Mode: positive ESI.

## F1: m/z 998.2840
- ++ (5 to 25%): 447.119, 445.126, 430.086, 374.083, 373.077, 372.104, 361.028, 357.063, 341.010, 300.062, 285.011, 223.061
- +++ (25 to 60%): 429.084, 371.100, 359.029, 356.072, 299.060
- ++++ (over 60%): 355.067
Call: Reads as siloxane background ion. Confidence 0.95. Eluted at 13.4 min.

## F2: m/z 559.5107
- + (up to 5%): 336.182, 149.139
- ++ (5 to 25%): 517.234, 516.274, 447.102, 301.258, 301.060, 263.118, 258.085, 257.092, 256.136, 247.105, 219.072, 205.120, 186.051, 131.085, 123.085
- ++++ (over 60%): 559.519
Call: Tentative composition C34H68N2NaO2+. Another ion of the same compound would help confirm this. Eluted at 13.1 min.

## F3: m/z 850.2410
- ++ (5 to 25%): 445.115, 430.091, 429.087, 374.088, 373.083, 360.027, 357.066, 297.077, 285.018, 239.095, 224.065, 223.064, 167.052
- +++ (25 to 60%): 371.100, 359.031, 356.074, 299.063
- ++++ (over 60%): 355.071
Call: Reads as siloxane background ion. Confidence 0.95. Eluted at 13.4 min.

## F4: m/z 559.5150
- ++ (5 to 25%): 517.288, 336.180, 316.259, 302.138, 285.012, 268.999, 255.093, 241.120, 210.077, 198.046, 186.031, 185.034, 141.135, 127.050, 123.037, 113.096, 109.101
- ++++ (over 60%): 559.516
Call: Ion formula C34H68N2NaO2+; adduct and structure open. Another ion of the same compound would help confirm this. Eluted at 12.6 min.

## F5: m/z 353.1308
- ++ (5 to 25%): 351.189, 335.139, 310.148, 292.129, 291.134 [C15H19N2O4+ (loss of CH2O3)], 264.170, 203.115, 186.110, 185.095 [C13H13O+ (loss of C3H8N2O6)], 176.086, 161.112, 159.093 [C10H11N2+ (loss of C6H10O7)], 99.047
- +++ (25 to 60%): 309.142 [C15H21N2O5+ (loss of CO2)], 189.102 [C11H13N2O+ (loss of C5H8O6)], 173.105, 147.094 [C9H11N2+]
- ++++ (over 60%): 175.087 [C10H11N2O+ (loss of C6H10O6)]
Call: Tentative composition C16H21N2O7+. A better scan would help confirm this. Confidence 0.66. Eluted at 11.4 min.
Ranked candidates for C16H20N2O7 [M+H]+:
  0.30 Cc1cc2nc(C(=O)O)c(=O)n(CC(O)C(O)C(O)CO)c2cc1C
  0.70 not listed

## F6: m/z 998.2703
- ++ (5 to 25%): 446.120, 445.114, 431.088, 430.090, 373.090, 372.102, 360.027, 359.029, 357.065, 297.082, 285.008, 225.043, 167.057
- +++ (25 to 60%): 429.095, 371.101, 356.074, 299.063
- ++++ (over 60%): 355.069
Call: Reads as siloxane background ion. Confidence 0.95. Eluted at 13.4 min.

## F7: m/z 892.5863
- + (up to 5%): 892.576, 809.561, 589.589, 530.088, 475.289, 251.238 [C17H31O+], 250.053, 233.231
- ++ (5 to 25%): 591.574 [C39H75O3+], 591.517, 304.069 [C11H14NO9+], 286.065, 265.088, 220.039, 188.086, 135.116 [C10H15+]
- +++ (25 to 60%): 590.528 [C34H73NO4P+]
- ++++ (over 60%): 589.520 [C38H69O4+]
Call: Tentative composition C46H87NO13P+. A better scan would help confirm this. Confidence 0.65. Eluted at 11.1 min.

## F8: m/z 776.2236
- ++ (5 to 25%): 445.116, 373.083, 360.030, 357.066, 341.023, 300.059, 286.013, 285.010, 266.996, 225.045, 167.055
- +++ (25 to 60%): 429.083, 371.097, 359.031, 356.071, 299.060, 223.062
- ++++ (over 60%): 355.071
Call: Reads as siloxane background ion. Confidence 0.95. Eluted at 13.3 min.

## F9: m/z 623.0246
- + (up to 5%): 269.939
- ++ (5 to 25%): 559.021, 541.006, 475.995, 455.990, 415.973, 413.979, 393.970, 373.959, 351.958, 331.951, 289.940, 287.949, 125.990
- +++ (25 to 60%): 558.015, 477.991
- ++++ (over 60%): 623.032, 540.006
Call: Reads as inorganic or metal-containing ion. Confidence 0.80. Eluted at 12.7 min.

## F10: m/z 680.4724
- + (up to 5%): 677.412, 665.454, 609.401, 383.138, 327.083, 212.094
- ++ (5 to 25%): 664.453 [C41H63NO4P+ (loss of CH4)], 608.396, 553.333, 497.267, 440.215, 439.206 [C26H32O4P+]
- +++ (25 to 60%): 663.449 [C42H64O4P+ (loss of NH3)], 552.332, 496.267
- ++++ (over 60%): 607.388 [C38H56O4P+ (loss of C4H11N)], 551.328 [C34H48O4P+ (loss of C8H19N)], 495.264 [C30H40O4P+ (loss of C12H27N)]
Call: [M+NH4]+ of C42H63O4P, probably Tris(2,4-di-tert-butylphenyl)phosphate, CC(C)(C)c1ccc(OP(=O)(Oc2ccc(C(C)(C)C)cc2C(C)(C)C)Oc2ccc(C(C)(C)C)cc2C(C)(C)C)c(C(C)(C)C)c1. Confidence 0.79. Eluted at 13.3 min.
Ranked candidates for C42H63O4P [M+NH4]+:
  0.79 Tris(2,4-di-tert-butylphenyl)phosphate, CC(C)(C)c1ccc(OP(=O)(Oc2ccc(C(C)(C)C)cc2C(C)(C)C)Oc2ccc(C(C)(C)C)cc2C(C)(C)C)c(C(C)(C)C)c1
  0.21 not listed

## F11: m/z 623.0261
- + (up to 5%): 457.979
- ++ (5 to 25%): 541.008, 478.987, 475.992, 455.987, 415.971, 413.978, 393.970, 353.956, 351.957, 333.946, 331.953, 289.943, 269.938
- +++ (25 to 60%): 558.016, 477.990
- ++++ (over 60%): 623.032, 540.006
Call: Reads as inorganic or metal-containing ion. Confidence 0.80. Eluted at 11.6 min.

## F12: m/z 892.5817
- + (up to 5%): 892.576, 326.058, 309.162, 286.071, 268.057, 265.254 [C18H33O+], 250.047, 206.103, 188.093 [C8H14NO4+], 170.084, 135.118, 121.102
- ++ (5 to 25%): 808.551, 591.524, 304.074, 220.039
- +++ (25 to 60%): 590.519
- ++++ (over 60%): 589.518
Call: Tentative composition C46H87NO13P+. Confidence 0.69. Eluted at 11.6 min.

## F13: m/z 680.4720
- + (up to 5%): 678.464, 397.137, 261.289
- ++ (5 to 25%): 677.455, 665.466, 664.451 [C41H63NO4P+ (loss of CH4)], 609.381, 591.264, 553.340, 496.268, 439.196, 377.172
- +++ (25 to 60%): 663.459 [C42H64O4P+ (loss of NH3)], 608.392 [C37H55NO4P+ (loss of C5H12)], 607.391 [C38H56O4P+ (loss of C4H11N)], 552.331
- ++++ (over 60%): 551.334 [C34H48O4P+ (loss of C8H19N)], 495.266 [C30H40O4P+ (loss of C12H27N)]
Call: Tentative composition C42H67NO4P+. Confidence 0.63. Eluted at 12.7 min.

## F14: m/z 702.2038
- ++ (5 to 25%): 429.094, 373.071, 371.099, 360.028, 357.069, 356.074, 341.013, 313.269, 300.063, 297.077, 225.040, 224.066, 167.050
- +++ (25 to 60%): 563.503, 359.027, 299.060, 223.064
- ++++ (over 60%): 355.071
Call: Reads as siloxane background ion. A better scan would help confirm this. Confidence 0.84. Eluted at 12.7 min.

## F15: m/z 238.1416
- ++ (5 to 25%): 238.143 [precursor], 194.079, 179.067, 162.102, 151.090, 148.074 [C9H10NO+ (loss of C4H10O2)], 146.096 [C10H12N+ (loss of C3H8O3)], 145.102 [C11H13+ (loss of C2H7NO3)], 136.112 [C9H14N+ (loss of C4H6O3)], 125.005, 122.063, 121.087 [C5H13O3+ (loss of C8H7N)], 119.087 [C9H11+ (loss of C4H9NO3)], 111.043 [C6H7O2+ (loss of C7H13NO)], 109.064 [C7H9O+ (loss of C6H11NO2)], 95.049 [C6H7O+ (loss of C7H13NO2)]
- +++ (25 to 60%): 179.127
- ++++ (over 60%): 178.122 [C11H16NO+ (loss of C2H4O2)]
Call: C13H20NO3+; most likely C13H19NO3 as [M+H]+. No structure assigned. A better scan would help confirm this. Confidence 0.74. Eluted at 10.6 min.

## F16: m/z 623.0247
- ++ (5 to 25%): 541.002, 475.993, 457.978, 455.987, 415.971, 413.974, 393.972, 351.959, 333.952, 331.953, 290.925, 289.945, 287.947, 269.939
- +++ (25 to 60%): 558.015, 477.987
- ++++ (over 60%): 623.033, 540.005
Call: Reads as inorganic or metal-containing ion. Confidence 0.80. Eluted at 12.1 min.

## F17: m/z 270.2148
- ++ (5 to 25%): 270.216 [precursor], 225.121, 196.131 [C11H18NO2+ (loss of C3H10N2)], 196.092, 179.124, 173.050, 167.064, 141.090, 140.108 [C8H14NO+ (loss of C6H14N2O)], 137.089, 136.065, 98.060 [C5H8NO+ (loss of C9H20N2O)]
- +++ (25 to 60%): 226.154 [C11H20N3O2+ (loss of C3H8)], 207.150 [C12H19N2O+ (loss of C2H9NO)], 169.084, 168.100 [C9H14NO2+ (loss of C5H14N2)], 167.118 [C9H15N2O+ (loss of C5H13NO)]
- ++++ (over 60%): 225.158 [C12H21N2O2+ (loss of C2H7N)]
Call: Tentative composition C14H28N3O2+. A better scan would help confirm this. Confidence 0.78. Eluted at 13.6 min.

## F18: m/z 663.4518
- ++ (5 to 25%): 661.417, 608.392, 552.331, 440.207, 439.204 [C26H32O4P+], 343.154, 342.281, 319.218, 299.300, 267.270 [C18H35O+], 238.128, 204.127, 115.080, 97.101 [C7H13+]
- +++ (25 to 60%): 607.385 [C38H56O4P+ (loss of C4H8)], 496.269
- ++++ (over 60%): 551.330 [C34H48O4P+ (loss of C8H16)], 495.268 [C30H40O4P+ (loss of C12H24)]
Call: [M+H]+ of C42H63O4P; best candidate, uncertain: Tris(2,4-di-tert-butylphenyl)phosphate, CC(C)(C)c1ccc(OP(=O)(Oc2ccc(C(C)(C)C)cc2C(C)(C)C)Oc2ccc(C(C)(C)C)cc2C(C)(C)C)c(C(C)(C)C)c1. Confidence 0.52. Eluted at 12.8 min.
Ranked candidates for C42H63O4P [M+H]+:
  0.52 Tris(2,4-di-tert-butylphenyl)phosphate, CC(C)(C)c1ccc(OP(=O)(Oc2ccc(C(C)(C)C)cc2C(C)(C)C)Oc2ccc(C(C)(C)C)cc2C(C)(C)C)c(C(C)(C)C)c1
  0.04 tris(2,6-ditert-butylphenyl) phosphate, CC(C)(C)c1cccc(C(C)(C)C)c1OP(=O)(Oc1c(C(C)(C)C)cccc1C(C)(C)C)Oc1c(C(C)(C)C)cccc1C(C)(C)C
  0.04 tris(3,4-ditert-butylphenyl) phosphate, CC(C)(C)c1ccc(OP(=O)(Oc2ccc(C(C)(C)C)c(C(C)(C)C)c2)Oc2ccc(C(C)(C)C)c(C(C)(C)C)c2)cc1C(C)(C)C
  0.04 tris(2,3-ditert-butylphenyl) phosphate, CC(C)(C)c1cccc(OP(=O)(Oc2cccc(C(C)(C)C)c2C(C)(C)C)Oc2cccc(C(C)(C)C)c2C(C)(C)C)c1C(C)(C)C
  0.03 tris(2,5-ditert-butylphenyl) phosphate, CC(C)(C)c1ccc(C(C)(C)C)c(OP(=O)(Oc2cc(C(C)(C)C)ccc2C(C)(C)C)Oc2cc(C(C)(C)C)ccc2C(C)(C)C)c1
  0.33 not listed

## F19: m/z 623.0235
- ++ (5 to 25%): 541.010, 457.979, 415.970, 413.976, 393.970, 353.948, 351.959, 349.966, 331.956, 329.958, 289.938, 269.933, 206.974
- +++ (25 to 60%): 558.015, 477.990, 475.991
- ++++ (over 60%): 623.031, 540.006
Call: Reads as inorganic or metal-containing ion. Confidence 0.80. Eluted at 13.2 min.

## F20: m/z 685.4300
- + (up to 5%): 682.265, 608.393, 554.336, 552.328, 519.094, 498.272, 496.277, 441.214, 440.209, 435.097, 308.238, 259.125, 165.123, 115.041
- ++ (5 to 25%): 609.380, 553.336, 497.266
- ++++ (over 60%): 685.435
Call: Tentative composition C42H63NaO4P+. Another ion of the same compound would help confirm this. Eluted at 13.3 min.

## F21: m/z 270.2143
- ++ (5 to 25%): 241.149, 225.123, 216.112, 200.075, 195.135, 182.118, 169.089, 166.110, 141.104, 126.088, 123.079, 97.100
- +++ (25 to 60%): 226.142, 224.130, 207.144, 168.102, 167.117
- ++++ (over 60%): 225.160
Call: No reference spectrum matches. Formula: undetermined. By mass alone: 97.100 C7H13+. Eluted at 12.5 min.

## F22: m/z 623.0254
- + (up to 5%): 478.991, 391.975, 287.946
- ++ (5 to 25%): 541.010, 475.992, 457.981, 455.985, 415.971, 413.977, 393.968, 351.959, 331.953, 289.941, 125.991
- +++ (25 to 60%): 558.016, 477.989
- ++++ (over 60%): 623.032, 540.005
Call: Reads as inorganic or metal-containing ion. Confidence 0.80. Eluted at 11.1 min.

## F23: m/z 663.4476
- ++ (5 to 25%): 663.446 [precursor], 661.490, 661.377, 609.393, 608.390, 607.388 [C38H56O4P+ (loss of C4H8)], 553.331, 552.666, 552.319, 497.268, 440.198, 383.122, 337.158, 117.091
- +++ (25 to 60%): 496.266, 439.198 [C26H32O4P+]
- ++++ (over 60%): 551.333 [C34H48O4P+ (loss of C8H16)], 495.268 [C30H40O4P+ (loss of C12H24)]
Call: Tentatively Tris(2,4-di-tert-butylphenyl)phosphate, CC(C)(C)c1ccc(OP(=O)(Oc2ccc(C(C)(C)C)cc2C(C)(C)C)Oc2ccc(C(C)(C)C)cc2C(C)(C)C)c(C(C)(C)C)c1 or a related isomer (C42H63O4P, [M+H]+). A better scan would help confirm this. Confidence 0.51. Eluted at 13.3 min.
Ranked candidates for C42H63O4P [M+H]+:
  0.35 Tris(2,4-di-tert-butylphenyl)phosphate, CC(C)(C)c1ccc(OP(=O)(Oc2ccc(C(C)(C)C)cc2C(C)(C)C)Oc2ccc(C(C)(C)C)cc2C(C)(C)C)c(C(C)(C)C)c1
  0.65 not listed

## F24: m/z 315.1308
- ++ (5 to 25%): 273.125 [C15H17N2O3+ (loss of C2H2O)], 269.126 [C16H17N2O2+ (loss of CH2O2)], 251.115, 182.076, 175.082, 138.091 [C8H12NO+ (loss of C9H7NO3)], 136.075 [C8H10NO+ (loss of C9H9NO3)], 132.081 [C9H10N+ (loss of C8H9NO4)], 96.080 [C6H10N+]
- +++ (25 to 60%): 315.134 [precursor], 297.122 [C17H17N2O3+ (loss of H2O)], 255.112 [C15H15N2O2+ (loss of C2H4O2)], 130.064 [C9H8N+ (loss of C8H11NO4)], 124.076 [C7H10NO+ (loss of C10H9NO3)]
- ++++ (over 60%): 170.081 [C8H12NO3+ (loss of C9H7NO)], 160.075 [C10H10NO+ (loss of C7H9NO3)], 158.059 [C10H8NO+ (loss of C7H11NO3)], 146.059 [C9H8NO+ (loss of C8H11NO3)]
Call: C17H19N2O4+; most likely C17H18N2O4 as [M+H]+. No structure assigned. Confidence 0.71. Eluted at 10.7 min.

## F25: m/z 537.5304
- + (up to 5%): 537.537 [precursor], 485.316, 462.276, 461.304, 416.303, 363.290, 337.217, 269.124, 263.923, 260.132, 250.106, 107.050 [C7H7O+]
- ++ (5 to 25%): 461.265, 299.307 [C18H39N2O+], 283.280, 281.296 [C18H37N2+], 279.018
- ++++ (over 60%): 282.278 [C18H36NO+]
Call: Tentative composition C34H69N2O2+. A better scan would help confirm this. Confidence 0.69. Eluted at 11.5 min.
Ranked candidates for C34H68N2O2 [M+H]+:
  0.41 N-[2-(hexadecanoylamino)ethyl]hexadecanamide, CCCCCCCCCCCCCCCC(=O)NCCNC(=O)CCCCCCCCCCCCCCC
  0.59 not listed

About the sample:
Study organism: Colostethus panamansis
Mass spectrometer: maXis
Medium: R2A broth
Setting: ventral skin
Extract: ethyl acetate
Title: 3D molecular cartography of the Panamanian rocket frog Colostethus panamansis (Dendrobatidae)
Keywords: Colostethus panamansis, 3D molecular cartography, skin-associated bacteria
